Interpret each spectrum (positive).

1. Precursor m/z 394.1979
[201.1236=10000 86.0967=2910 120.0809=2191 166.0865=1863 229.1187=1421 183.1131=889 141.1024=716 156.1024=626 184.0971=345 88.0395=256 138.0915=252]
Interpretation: Tentatively Asp-Ile-Phe, CCC(C)C(NC(=O)C(N)CC(=O)O)C(=O)NC(Cc1ccccc1)C(=O)O or a related isomer (C19H27N3O6, [M+H]+). Likely class: Polypeptides. Elutes at 158 s.
Peak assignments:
- 229.1187: C10H17N2O4+
- 201.1236: C9H17N2O3+
- 183.1131: C9H15N2O2+
- 166.0865: C9H12NO2+
- 156.1024: C8H14NO2+
- 141.1024: C7H13N2O+
- 120.0809: C8H10N+
- 86.0967: C5H12N+
Chance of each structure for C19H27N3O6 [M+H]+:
- Asp-Ile-Phe, CCC(C)C(NC(=O)C(N)CC(=O)O)C(=O)NC(Cc1ccccc1)C(=O)O (0.52)
- Asp-Leu-Phe, CC(C)CC(NC(=O)C(N)CC(=O)O)C(=O)NC(Cc1ccccc1)C(=O)O (0.07)
- something else (0.41)

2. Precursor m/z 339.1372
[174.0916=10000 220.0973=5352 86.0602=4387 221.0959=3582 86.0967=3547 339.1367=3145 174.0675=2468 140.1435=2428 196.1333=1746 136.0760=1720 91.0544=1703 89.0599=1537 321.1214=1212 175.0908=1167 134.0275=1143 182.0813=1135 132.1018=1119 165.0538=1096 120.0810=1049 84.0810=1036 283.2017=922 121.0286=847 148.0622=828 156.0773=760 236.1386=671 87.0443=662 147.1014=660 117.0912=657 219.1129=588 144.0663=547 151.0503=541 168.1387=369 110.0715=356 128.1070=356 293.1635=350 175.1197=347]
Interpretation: Ion formula probably C16H23N2O4S+. Elutes at 158 s.
Peak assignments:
- 339.1367: C16H23N2O4S+ (precursor)
- 221.0959: C8H17N2O3S+
- 220.0973: C12H14NO3+
- 219.1129: C12H15N2O2+
- 196.1333: C11H18NO2+
- 182.0813: C9H12NO3+
- 175.0908: C7H15N2OS+
- 174.0916: C11H12NO+
- 174.0675: C11H10O2+•
- 165.0538: C9H9O3+
- 151.0503: C7H7N2O2+
- 147.1014: C7H15O3+
- 144.0663: C6H10NO3+
- 140.1435: C9H18N+
- 136.0760: C8H10NO+
- 134.0275: C4H8NO2S+
- 132.1018: C6H14NO2+
- 121.0286: C7H5O2+
- 120.0810: C8H10N+
- 117.0912: C6H13O2+
- 91.0544: C7H7+
- 87.0443: C4H7O2+
- 86.0967: C5H12N+
- 86.0602: C4H8NO+
- 84.0810: C5H10N+

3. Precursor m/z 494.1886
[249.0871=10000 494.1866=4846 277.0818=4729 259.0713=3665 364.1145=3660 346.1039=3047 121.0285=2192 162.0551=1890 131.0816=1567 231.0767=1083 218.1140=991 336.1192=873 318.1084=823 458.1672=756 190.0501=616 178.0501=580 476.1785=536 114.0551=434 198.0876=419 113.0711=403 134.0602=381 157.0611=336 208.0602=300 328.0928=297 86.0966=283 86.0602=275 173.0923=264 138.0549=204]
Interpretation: By mass alone: 131.0816 C5H11N2O2+. Candidate ion formulas, none certain: C21H28N5O9+ 0.19. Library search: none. Elutes at 155 s.

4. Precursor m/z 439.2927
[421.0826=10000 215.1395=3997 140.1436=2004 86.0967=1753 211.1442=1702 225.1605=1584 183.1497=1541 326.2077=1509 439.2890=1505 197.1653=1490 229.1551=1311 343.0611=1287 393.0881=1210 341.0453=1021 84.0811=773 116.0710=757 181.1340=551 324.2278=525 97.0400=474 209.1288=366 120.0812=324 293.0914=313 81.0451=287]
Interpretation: Ion C22H39N4O5+, likely [M+H]+ of C22H38N4O5; structure open. A better scan would help confirm this. Elutes at 159 s.
Peak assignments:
- 439.2890: C22H39N4O5+ (precursor)
- 326.2077: C16H28N3O4+
- 324.2278: C17H30N3O3+
- 229.1551: C11H21N2O3+
- 225.1605: C12H21N2O2+
- 215.1395: C10H19N2O3+
- 211.1442: C11H19N2O2+
- 197.1653: C11H21N2O+
- 183.1497: C10H19N2O+
- 181.1340: C10H17N2O+
- 140.1436: C9H18N+
- 116.0710: C5H10NO2+
- 97.0400: C4H5N2O+
- 86.0967: C5H12N+
- 84.0811: C5H10N+

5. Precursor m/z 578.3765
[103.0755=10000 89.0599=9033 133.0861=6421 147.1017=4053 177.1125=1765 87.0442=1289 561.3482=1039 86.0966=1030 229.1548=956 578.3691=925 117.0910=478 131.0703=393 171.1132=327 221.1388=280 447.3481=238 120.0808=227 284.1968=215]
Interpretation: [M+NH4]+ of C25H52O13; best candidate, uncertain: COCCOCCOCCOCCOCCOCCOCCOCCOCCOCCOCCOCCO. Likely class: Organooxygen compounds. Elutes at 159 s.
Peak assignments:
- 578.3691: C25H56NO13+ (precursor)
- 561.3482: C25H53O13+
- 177.1125: C8H17O4+
- 147.1017: C7H15O3+
- 133.0861: C6H13O3+
- 117.0910: C6H13O2+
- 103.0755: C5H11O2+
- 89.0599: C4H9O2+
- 87.0442: C4H7O2+
Chance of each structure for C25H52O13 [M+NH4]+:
- COCCOCCOCCOCCOCCOCCOCCOCCOCCOCCOCCOCCO (0.70)
- something else (0.30)

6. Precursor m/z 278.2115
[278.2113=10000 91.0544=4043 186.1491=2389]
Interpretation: Ion C17H28NO2+, likely [M]+ of C17H28NO2; structure open. Elutes at 158 s.
Peak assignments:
- 278.2113: C17H28NO2+ (precursor)
- 186.1491: C10H20NO2+
- 91.0544: C7H7+
Chance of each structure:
- C[N+](C)(CCCCCCCC(=O)O)Cc1ccccc1 as [M]+ (in silico) (0.18)
- 10-(benzylamino)decanoic acid, O=C(O)CCCCCCCCCNCc1ccccc1 as [M+H]+ (0.04)
- something else (0.78)

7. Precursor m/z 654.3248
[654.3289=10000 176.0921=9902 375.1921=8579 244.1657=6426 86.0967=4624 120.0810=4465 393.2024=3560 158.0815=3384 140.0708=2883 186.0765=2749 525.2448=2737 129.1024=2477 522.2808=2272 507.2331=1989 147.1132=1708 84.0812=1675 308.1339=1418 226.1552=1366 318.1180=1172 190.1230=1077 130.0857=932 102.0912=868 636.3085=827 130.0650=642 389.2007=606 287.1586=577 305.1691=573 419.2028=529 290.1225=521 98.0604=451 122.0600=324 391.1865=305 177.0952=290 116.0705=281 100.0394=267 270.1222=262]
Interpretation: Neutral losses: C5H8O4 to 522.2808. By mass alone: 158.0815 C7H12NO3+, 130.0650 C9H8N+, 120.0810 C8H10N+, 86.0967 C5H12N+, 84.0812 C5H10N+. Formula: undetermined. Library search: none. Elutes at 160 s.

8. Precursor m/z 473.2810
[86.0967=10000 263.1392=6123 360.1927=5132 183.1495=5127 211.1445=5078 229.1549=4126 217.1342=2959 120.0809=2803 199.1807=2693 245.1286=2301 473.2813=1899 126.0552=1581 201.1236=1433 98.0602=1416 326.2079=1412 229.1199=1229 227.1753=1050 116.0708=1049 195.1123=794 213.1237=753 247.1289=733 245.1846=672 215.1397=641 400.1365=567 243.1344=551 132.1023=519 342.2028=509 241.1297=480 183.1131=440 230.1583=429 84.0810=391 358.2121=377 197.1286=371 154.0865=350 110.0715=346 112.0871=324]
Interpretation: By mass alone: 132.1023 C6H14NO2+, 126.0552 C6H8NO2+, 120.0809 C8H10N+, 116.0708 C5H10NO2+, 86.0967 C5H12N+. Formula: undetermined. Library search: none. Elutes at 161 s.

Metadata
Organism or sample type: Amycolatopsis
Mass spectrometer: Q-Exactive
Study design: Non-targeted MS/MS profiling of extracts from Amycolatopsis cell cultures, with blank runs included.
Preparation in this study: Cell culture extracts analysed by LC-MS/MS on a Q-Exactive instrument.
Material: cell culture extract
Method: Q-Exactive LC-MS/MS
Study: Amycolatopsis Extracts
Keywords: Amycolatopsis, LC-MS/MS, extracts
